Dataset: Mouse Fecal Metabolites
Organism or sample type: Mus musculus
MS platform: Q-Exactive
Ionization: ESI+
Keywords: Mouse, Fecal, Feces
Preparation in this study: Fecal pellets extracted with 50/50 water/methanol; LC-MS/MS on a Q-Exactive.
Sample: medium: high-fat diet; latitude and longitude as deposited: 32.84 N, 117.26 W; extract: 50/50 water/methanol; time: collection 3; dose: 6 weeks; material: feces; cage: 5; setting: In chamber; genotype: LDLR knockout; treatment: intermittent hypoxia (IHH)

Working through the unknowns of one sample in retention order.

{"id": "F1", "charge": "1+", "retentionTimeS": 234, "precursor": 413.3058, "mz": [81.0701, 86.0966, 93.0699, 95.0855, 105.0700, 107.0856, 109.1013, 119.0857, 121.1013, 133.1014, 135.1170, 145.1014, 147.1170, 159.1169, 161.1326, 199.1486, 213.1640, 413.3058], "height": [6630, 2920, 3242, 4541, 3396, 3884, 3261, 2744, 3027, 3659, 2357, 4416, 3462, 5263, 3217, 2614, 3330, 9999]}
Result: Fragments with one fitting formula: 161.1326 C12H17+, 159.1169 C12H15+, 147.1170 C11H15+, 145.1014 C11H13+, 135.1170 C10H15+, 133.1014 C10H13+, 121.1013 C9H13+, 119.0857 C9H11+, 109.1013 C8H13+, 107.0856 C8H11+, 105.0700 C8H9+, 95.0855 C7H11+, 93.0699 C7H9+, 86.0966 C5H12N+, 81.0701 C6H9+.

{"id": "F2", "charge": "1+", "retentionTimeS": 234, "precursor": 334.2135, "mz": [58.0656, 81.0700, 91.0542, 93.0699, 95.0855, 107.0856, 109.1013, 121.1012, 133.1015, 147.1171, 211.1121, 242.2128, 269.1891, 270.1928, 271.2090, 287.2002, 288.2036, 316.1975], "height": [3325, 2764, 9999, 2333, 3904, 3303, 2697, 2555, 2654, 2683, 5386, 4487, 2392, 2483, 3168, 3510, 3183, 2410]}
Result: Fragments with one fitting formula: 147.1171 C11H15+, 133.1015 C10H13+, 121.1012 C9H13+, 109.1013 C8H13+, 107.0856 C8H11+, 95.0855 C7H11+, 93.0699 C7H9+, 91.0542 C7H7+, 81.0700 C6H9+, 58.0656 C3H8N+. Often a marker: 91.0542 (benzyl or tropylium); isomers are possible.

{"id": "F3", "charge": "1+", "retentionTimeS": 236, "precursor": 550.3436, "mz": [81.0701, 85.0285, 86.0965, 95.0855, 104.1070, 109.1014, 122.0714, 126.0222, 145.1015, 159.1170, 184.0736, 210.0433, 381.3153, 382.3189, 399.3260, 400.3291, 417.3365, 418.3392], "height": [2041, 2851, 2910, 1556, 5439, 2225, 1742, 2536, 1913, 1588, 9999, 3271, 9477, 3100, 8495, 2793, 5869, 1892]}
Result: Fragments with one fitting formula: 159.1170 C12H15+, 145.1015 C11H13+, 109.1014 C8H13+, 104.1070 C5H14NO+, 95.0855 C7H11+, 86.0965 C5H12N+, 85.0285 C4H5O2+, 81.0701 C6H9+. Often a marker: 104.1070 (choline); isomers are possible.
